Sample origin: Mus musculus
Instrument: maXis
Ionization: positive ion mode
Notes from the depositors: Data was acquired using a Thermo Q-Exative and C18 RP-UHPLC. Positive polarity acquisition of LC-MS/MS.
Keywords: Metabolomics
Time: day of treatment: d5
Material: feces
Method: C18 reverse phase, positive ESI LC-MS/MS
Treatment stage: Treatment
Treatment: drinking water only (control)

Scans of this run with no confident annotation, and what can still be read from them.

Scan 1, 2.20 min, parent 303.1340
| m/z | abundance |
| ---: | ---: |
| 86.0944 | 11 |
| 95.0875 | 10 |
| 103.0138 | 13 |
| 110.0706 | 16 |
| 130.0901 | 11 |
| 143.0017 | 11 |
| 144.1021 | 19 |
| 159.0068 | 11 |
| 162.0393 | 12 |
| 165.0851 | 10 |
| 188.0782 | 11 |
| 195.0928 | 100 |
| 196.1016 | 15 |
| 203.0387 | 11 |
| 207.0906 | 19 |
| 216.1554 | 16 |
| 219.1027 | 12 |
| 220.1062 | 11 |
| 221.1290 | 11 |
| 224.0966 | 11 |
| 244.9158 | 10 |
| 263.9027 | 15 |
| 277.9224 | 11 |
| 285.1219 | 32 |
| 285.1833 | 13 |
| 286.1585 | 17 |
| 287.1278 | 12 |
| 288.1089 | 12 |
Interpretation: Ion formula probably C16H19N2O4+. Some main peaks are unassigned, so the spectrum may be mixed.

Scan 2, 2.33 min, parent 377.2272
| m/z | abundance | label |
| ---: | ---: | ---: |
| 96.0443 | 13 | C5H6NO+ |
| 98.0975 | 7 | C6H12N+ |
| 99.0429 | 11 |  |
| 100.0762 | 7 | C5H10NO+ |
| 108.0420 | 6 |  |
| 114.0564 | 6 |  |
| 117.0532 | 20 |  |
| 120.0798 | 10 |  |
| 130.0500 | 12 | C5H8NO3+ |
| 134.1003 | 7 |  |
| 135.0799 | 10 | C9H11O+ |
| 164.1080 | 28 | C10H14NO+ |
| 166.1240 | 14 |  |
| 170.0590 | 9 |  |
| 175.1237 | 7 | C11H15N2+ |
| 182.1182 | 28 | C10H16NO2+ |
| 183.1250 | 7 |  |
| 190.1065 | 7 |  |
| 200.0928 | 10 | C9H14NO4+ |
| 200.1284 | 100 | C10H18NO3+ |
| 201.1332 | 12 |  |
| 202.1098 | 10 |  |
| 218.1018 | 39 | C9H16NO5+ |
| 218.1371 | 14 |  |
| 228.0885 | 11 |  |
| 255.1724 | 6 |  |
| 323.1970 | 34 | C17H27N2O4+ |
| 324.2025 | 7 |  |
Interpretation: Ion C17H33N2O7+, likely [M+H]+ of C17H32N2O7; structure open. A better scan would help confirm this. Confidence 0.72.

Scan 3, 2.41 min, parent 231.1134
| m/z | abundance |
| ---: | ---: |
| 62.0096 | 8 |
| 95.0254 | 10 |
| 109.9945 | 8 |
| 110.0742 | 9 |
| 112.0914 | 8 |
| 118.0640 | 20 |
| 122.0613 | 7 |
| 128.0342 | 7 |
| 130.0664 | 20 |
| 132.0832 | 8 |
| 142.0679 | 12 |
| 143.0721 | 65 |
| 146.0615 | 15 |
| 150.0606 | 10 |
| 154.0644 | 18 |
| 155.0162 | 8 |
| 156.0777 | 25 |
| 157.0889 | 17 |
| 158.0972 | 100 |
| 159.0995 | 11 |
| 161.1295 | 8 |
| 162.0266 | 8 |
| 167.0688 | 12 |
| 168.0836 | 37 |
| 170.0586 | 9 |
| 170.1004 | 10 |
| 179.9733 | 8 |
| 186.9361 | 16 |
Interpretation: Ion formula C13H15N2O2+; adduct and structure open.

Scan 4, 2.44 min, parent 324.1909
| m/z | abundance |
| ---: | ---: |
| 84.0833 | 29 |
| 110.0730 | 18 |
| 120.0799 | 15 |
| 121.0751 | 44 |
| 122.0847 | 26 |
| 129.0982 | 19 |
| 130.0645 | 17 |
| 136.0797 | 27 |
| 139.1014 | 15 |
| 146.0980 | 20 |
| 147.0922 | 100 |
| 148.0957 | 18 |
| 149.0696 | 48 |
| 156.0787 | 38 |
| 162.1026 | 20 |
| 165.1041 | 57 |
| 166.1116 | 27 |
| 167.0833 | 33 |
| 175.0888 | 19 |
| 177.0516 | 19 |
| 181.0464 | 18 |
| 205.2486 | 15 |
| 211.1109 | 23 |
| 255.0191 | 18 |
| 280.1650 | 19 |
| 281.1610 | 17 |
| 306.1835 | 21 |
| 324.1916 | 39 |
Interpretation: Ion formula probably C16H26N3O4+. A better scan would help confirm this.

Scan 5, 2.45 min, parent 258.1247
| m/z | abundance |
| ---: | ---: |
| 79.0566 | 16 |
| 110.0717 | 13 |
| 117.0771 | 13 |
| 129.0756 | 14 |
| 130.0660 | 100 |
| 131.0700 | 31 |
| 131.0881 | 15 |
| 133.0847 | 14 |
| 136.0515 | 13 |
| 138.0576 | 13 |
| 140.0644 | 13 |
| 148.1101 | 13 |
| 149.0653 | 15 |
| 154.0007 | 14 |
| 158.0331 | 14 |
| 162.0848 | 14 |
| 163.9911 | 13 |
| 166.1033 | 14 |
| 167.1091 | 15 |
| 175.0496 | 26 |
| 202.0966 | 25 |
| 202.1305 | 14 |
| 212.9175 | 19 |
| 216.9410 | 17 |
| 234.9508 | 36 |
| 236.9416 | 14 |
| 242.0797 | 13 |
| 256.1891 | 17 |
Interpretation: Small ions: 130.0660 C9H8N+. Commonly read as 130.0660 (indole methylene), though other structures fit. No confident formula. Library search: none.

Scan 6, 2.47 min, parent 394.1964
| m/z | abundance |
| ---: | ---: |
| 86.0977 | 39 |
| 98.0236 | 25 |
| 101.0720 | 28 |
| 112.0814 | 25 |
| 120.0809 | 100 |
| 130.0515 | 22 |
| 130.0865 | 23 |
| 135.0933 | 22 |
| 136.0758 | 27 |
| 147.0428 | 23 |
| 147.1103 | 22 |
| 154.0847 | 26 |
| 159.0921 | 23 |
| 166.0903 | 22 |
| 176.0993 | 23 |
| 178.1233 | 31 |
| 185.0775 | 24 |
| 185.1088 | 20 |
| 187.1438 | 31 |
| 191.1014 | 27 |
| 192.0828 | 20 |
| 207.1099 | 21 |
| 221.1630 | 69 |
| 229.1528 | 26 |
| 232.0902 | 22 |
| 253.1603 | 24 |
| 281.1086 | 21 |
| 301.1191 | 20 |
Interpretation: Small ions: 159.0921 C10H11N2+, 120.0809 C8H10N+, 101.0720 C4H9N2O+, 98.0236 C4H4NO2+. Commonly read as 159.0921 (tryptophan immonium), 120.0809 (phenylalanine immonium), though other structures fit. No confident formula. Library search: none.

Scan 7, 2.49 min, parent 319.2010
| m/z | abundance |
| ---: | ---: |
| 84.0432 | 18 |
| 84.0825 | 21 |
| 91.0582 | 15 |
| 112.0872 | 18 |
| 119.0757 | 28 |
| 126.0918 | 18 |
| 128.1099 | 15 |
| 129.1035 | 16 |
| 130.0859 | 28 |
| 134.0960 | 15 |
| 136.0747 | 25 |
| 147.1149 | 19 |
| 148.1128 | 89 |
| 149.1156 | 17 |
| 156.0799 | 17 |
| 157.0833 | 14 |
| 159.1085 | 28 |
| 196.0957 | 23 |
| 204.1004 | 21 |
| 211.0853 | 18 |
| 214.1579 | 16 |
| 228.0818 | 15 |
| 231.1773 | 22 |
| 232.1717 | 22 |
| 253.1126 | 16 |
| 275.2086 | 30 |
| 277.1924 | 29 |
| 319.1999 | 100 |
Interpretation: Small ions: 148.1128 C10H14N+, 134.0960 C9H12N+, 126.0918 C7H12NO+. No confident formula. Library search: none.

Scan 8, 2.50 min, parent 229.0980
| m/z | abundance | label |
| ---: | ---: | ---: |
| 86.9567 | 5 |  |
| 107.0476 | 7 |  |
| 111.0143 | 5 |  |
| 115.0551 | 17 | C9H7+ |
| 116.0683 | 6 |  |
| 142.0673 | 8 |  |
| 143.0732 | 7 |  |
| 155.1029 | 5 |  |
| 156.0822 | 8 |  |
| 156.9354 | 6 |  |
| 158.0979 | 8 |  |
| 166.9678 | 6 |  |
| 168.0704 | 7 |  |
| 169.0741 | 6 |  |
| 172.0979 | 5 |  |
| 173.9545 | 5 |  |
| 174.1066 | 5 |  |
| 174.9865 | 7 |  |
| 177.1098 | 5 |  |
| 182.0904 | 7 |  |
| 183.0919 | 100 | C12H11N2+ |
| 184.0935 | 11 |  |
| 186.0783 | 5 |  |
| 191.9418 | 5 |  |
| 197.0270 | 5 |  |
| 211.1302 | 6 |  |
| 213.9398 | 5 |  |
| 229.0941 | 6 |  |
Interpretation: Ion formula probably C13H13N2O2+. Confidence 0.59.

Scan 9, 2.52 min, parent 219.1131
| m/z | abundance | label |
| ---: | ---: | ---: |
| 84.0815 | 13 | C5H10N+ |
| 86.0949 | 10 |  |
| 94.0647 | 12 | C6H8N+ |
| 103.0547 | 56 | C8H7+ |
| 113.0354 | 31 | C4H5N2O2+ |
| 118.0644 | 12 | C8H8N+ |
| 120.0815 | 100 | C8H10N+ |
| 127.0733 | 11 |  |
| 128.0619 | 31 | C10H8+• |
| 130.0648 | 20 | C9H8N+ |
| 131.0503 | 12 | C9H7O+ |
| 132.0801 | 12 | C9H10N+ |
| 144.0811 | 17 | C10H10N+ |
| 146.0954 | 26 |  |
| 152.9342 | 11 |  |
| 156.0909 | 13 |  |
| 157.0898 | 11 | C11H11N+• |
| 160.0890 | 11 | C11H12O+• |
| 169.8261 | 11 |  |
| 172.0796 | 11 |  |
| 175.9423 | 11 |  |
| 176.0478 | 19 |  |
| 176.9326 | 19 |  |
| 177.1389 | 12 |  |
| 180.9534 | 11 |  |
| 194.9411 | 30 |  |
| 213.9621 | 12 |  |
| 215.9128 | 16 |  |
Interpretation: Ion C12H15N2O2+, likely [M+H]+ of C12H14N2O2; structure open. Confidence 0.81.

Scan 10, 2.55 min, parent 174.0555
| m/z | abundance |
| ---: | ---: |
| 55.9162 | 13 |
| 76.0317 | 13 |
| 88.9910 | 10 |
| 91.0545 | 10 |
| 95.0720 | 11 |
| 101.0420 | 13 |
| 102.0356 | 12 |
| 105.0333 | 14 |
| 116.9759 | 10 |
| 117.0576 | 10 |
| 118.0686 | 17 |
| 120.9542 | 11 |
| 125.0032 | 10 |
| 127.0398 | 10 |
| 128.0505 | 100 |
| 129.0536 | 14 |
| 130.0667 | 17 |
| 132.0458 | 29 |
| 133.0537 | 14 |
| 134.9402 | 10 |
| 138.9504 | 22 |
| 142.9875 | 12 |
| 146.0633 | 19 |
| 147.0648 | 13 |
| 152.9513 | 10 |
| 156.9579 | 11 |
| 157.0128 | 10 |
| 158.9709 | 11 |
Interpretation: Ion C10H8NO2+, likely [M+H]+ of C10H7NO2; structure open. Some main peaks are unassigned, so the spectrum may be mixed.

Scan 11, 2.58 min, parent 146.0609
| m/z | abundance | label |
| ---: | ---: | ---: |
| 51.9157 | 5 |  |
| 76.0196 | 6 |  |
| 84.9588 | 5 |  |
| 91.0551 | 16 | C7H7+ |
| 102.0482 | 16 |  |
| 103.0563 | 12 |  |
| 104.0512 | 9 |  |
| 105.0374 | 6 |  |
| 105.0539 | 6 |  |
| 106.0176 | 7 |  |
| 107.0516 | 6 |  |
| 108.0434 | 6 |  |
| 112.0158 | 7 |  |
| 115.0021 | 6 |  |
| 115.0575 | 5 |  |
| 116.9352 | 8 |  |
| 117.0573 | 26 | C8H7N+• |
| 119.0508 | 7 |  |
| 128.0500 | 100 | C9H6N+ |
| 129.0542 | 21 |  |
| 131.0445 | 9 |  |
| 132.0442 | 27 | C8H6NO+ |
| 133.0532 | 20 | C8H7NO+• |
| 134.0555 | 5 |  |
| 138.9444 | 5 |  |
| 142.9804 | 6 |  |
| 144.0417 | 15 |  |
| 146.0598 | 26 | C9H8NO+ (precursor) |
Interpretation: Ion formula probably C9H8NO+. Confidence 0.86.

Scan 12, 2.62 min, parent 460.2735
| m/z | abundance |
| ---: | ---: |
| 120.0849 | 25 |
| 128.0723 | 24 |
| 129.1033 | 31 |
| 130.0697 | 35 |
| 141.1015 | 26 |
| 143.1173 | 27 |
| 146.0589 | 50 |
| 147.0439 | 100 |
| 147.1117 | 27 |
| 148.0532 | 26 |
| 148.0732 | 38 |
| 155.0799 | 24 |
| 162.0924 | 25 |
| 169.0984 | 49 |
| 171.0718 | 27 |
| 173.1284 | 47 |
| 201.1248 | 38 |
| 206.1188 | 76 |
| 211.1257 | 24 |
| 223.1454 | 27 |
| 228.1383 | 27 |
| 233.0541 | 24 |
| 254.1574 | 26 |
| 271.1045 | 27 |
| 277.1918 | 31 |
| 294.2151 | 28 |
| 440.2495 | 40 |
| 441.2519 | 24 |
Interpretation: Small ions: 129.1033 C6H13N2O+. No confident formula. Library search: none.

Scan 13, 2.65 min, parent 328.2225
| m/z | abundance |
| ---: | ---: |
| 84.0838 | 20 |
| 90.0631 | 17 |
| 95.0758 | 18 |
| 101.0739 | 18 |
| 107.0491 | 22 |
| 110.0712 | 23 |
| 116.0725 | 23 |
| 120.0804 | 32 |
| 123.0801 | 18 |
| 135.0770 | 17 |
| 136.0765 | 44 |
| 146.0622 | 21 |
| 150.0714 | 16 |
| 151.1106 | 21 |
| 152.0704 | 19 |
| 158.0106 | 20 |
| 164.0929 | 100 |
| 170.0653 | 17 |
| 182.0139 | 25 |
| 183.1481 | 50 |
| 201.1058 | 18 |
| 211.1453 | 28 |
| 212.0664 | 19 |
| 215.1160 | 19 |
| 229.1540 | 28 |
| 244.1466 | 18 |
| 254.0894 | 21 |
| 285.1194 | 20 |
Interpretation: Ion formula probably C16H30N3O4+. A better scan would help confirm this.

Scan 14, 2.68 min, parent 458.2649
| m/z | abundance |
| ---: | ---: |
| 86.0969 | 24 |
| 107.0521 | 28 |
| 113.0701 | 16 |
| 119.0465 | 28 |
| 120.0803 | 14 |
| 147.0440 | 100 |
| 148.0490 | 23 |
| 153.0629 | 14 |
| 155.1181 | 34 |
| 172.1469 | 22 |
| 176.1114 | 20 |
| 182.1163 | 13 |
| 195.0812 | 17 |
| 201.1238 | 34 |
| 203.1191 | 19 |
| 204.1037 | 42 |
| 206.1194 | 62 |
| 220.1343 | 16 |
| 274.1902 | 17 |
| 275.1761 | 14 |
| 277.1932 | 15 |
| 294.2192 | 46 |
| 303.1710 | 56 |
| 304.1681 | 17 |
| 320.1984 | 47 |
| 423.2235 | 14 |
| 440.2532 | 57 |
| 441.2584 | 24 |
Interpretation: Precursor loses H2O to 440.2532. Small ions: 120.0803 C8H10N+, 86.0969 C5H12N+. Commonly read as 86.0969 (leucine or isoleucine immonium), though other structures fit. No confident formula. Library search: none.

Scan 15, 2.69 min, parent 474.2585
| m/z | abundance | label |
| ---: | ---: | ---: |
| 86.0989 | 5 |  |
| 116.0721 | 3 |  |
| 123.0436 | 10 | C7H7O2+ |
| 134.1008 | 2 |  |
| 136.0746 | 4 |  |
| 165.0559 | 18 |  |
| 187.1463 | 4 |  |
| 221.1297 | 16 | C12H17N2O2+ |
| 222.1138 | 100 | C12H16NO3+ |
| 223.1165 | 13 |  |
| 224.1225 | 2 |  |
| 236.1280 | 12 | C13H18NO3+ |
| 237.1345 | 3 |  |
| 239.1396 | 4 | C12H19N2O3+ |
| 240.1428 | 3 |  |
| 251.1417 | 3 |  |
| 256.1135 | 2 |  |
| 292.2021 | 17 | C16H26N3O2+ |
| 293.1898 | 14 | C21H25O+ |
| 294.1900 | 5 | C13H28NO6+ |
| 310.2128 | 11 | C16H28N3O3+ |
| 311.2155 | 4 |  |
| 335.2082 | 2 |  |
| 441.2128 | 2 |  |
| 456.2549 | 2 |  |
| 457.2313 | 11 |  |
| 458.2337 | 3 |  |
| 474.2597 | 38 | C25H36N3O6+ (precursor) |
Interpretation: [M+H]+ of C25H35N3O6; a weak lead is NCCCN(CCCCNC(=O)CCc1ccc(O)c(O)c1)C(=O)CCc1ccc(O)c(O)c1 or something close to it. Likely class: Phenols. Confidence 0.51.
Candidates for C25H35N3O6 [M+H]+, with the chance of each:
- Di-dihydrocaffeoyl spermidine, O=C(CCc1ccc(O)c(O)c1)NCCCCNCCCNC(=O)CCc1ccc(O)c(O)c1: 0.25
- NCCCCN(CCCNC(=O)CCc1ccc(O)c(O)c1)C(=O)CCc1ccc(O)c(O)c1: 0.20
- NCCCN(CCCCNC(=O)CCc1ccc(O)c(O)c1)C(=O)CCc1ccc(O)c(O)c1: 0.17
- not listed: 0.38

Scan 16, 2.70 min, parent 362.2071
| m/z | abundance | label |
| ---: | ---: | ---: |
| 110.0701 | 36 |  |
| 111.0927 | 24 | C6H11N2+ |
| 126.0557 | 31 | C6H8NO2+ |
| 134.1038 | 35 |  |
| 136.0770 | 26 |  |
| 153.1023 | 22 | C8H13N2O+ |
| 175.1241 | 25 | C11H15N2+ |
| 185.1700 | 25 |  |
| 186.0786 | 23 | C11H10N2O+• |
| 186.1156 | 27 | C12H14N2+• |
| 189.1023 | 38 | C11H13N2O+ |
| 201.1239 | 33 | C9H17N2O3+ |
| 212.1431 | 26 | C15H18N+ |
| 217.1358 | 22 |  |
| 225.1444 | 25 |  |
| 239.1605 | 27 |  |
| 241.1677 | 39 |  |
| 243.1320 | 35 |  |
| 249.1283 | 24 | C18H17O+ |
| 257.1643 | 41 | C16H21N2O+ |
| 258.1954 | 38 | C16H24N3+ |
| 275.1771 | 28 | C16H23N2O2+ |
| 318.1788 | 29 |  |
| 344.1988 | 95 | C19H26N3O3+ |
| 351.1184 | 23 |  |
| 352.1262 | 26 |  |
| 360.1919 | 59 |  |
| 362.2069 | 100 | C19H28N3O4+ (precursor) |
Interpretation: Ion formula probably C19H28N3O4+. Confidence 0.59.

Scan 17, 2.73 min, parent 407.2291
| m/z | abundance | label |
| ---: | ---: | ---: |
| 84.0824 | 62 |  |
| 99.0437 | 30 | C5H7O2+ |
| 102.0553 | 32 | C4H8NO2+ |
| 110.0740 | 68 |  |
| 116.0714 | 36 | C5H10NO2+ |
| 120.0808 | 100 | C8H10N+ |
| 130.0688 | 31 |  |
| 130.0868 | 38 | C6H12NO2+ |
| 136.0751 | 31 | C8H10NO+ |
| 146.0967 | 58 | C10H12N+ |
| 152.0678 | 30 |  |
| 159.0932 | 30 |  |
| 167.0866 | 30 | C13H11+ |
| 174.0915 | 53 | C11H12NO+ |
| 187.1048 | 29 |  |
| 191.1191 | 49 | C11H15N2O+ |
| 201.1009 | 38 |  |
| 219.1129 | 50 | C12H15N2O2+ |
| 230.1396 | 32 | C11H20NO4+ |
| 274.1925 | 41 | C16H24N3O+ |
| 284.1767 | 32 | C17H22N3O+ |
| 302.1866 | 100 | C17H24N3O2+ |
| 320.2025 | 42 |  |
| 348.1937 | 52 |  |
| 355.1653 | 30 |  |
| 360.1982 | 29 |  |
| 390.2016 | 45 | C20H28N3O5+ |
| 407.2294 | 76 | C20H31N4O5+ (precursor) |
Interpretation: Ion formula probably C20H31N4O5+. Confidence 0.80.

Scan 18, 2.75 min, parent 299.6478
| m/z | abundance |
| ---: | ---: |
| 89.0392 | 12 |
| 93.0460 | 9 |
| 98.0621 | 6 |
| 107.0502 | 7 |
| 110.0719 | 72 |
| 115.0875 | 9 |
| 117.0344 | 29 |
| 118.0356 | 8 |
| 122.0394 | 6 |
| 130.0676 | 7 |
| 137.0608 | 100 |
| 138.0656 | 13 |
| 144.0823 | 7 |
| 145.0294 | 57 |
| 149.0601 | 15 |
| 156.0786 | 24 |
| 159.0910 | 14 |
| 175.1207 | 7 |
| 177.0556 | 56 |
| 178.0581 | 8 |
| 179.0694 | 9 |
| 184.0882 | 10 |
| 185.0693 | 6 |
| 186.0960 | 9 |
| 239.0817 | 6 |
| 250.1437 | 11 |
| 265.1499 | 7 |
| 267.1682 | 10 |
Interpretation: Small ions: 89.0392 C7H5+. No confident formula. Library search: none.

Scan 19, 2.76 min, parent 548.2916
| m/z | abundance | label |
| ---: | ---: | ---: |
| 130.0530 | 13 | C8H6N2+• |
| 130.0881 | 21 |  |
| 136.0758 | 16 | C8H10NO+ |
| 139.0878 | 19 |  |
| 141.1050 | 13 |  |
| 156.1059 | 16 |  |
| 159.0804 | 16 | C11H11O+ |
| 173.1252 | 22 |  |
| 175.1086 | 26 | C7H15N2O3+ |
| 177.1021 | 16 | C10H13N2O+ |
| 184.0946 | 15 |  |
| 185.0951 | 13 | C11H11N3+• |
| 187.1072 | 18 | C8H15N2O3+ |
| 188.1013 | 16 |  |
| 200.1375 | 14 |  |
| 201.1239 | 100 | C9H17N2O3+ |
| 202.1315 | 16 |  |
| 203.1046 | 36 | C11H13N3O+• |
| 219.1350 | 20 | C9H19N2O4+ |
| 229.1189 | 26 | C10H17N2O4+ |
| 244.0872 | 14 | C16H10N3+ |
| 269.1254 | 16 | C11H17N4O4+ |
| 275.0909 | 16 | C15H15O5+ |
| 284.1609 | 18 | C13H22N3O4+ |
| 312.1576 | 16 |  |
| 330.1649 | 17 | C14H24N3O6+ |
| 395.1889 | 13 |  |
| 548.2844 | 14 |  |
Interpretation: Ion C23H42N5O10+, likely [M+H]+ of C23H41N5O10; structure open. Likely class: Carboxylic acids and derivatives. A better scan would help confirm this. Confidence 0.92.
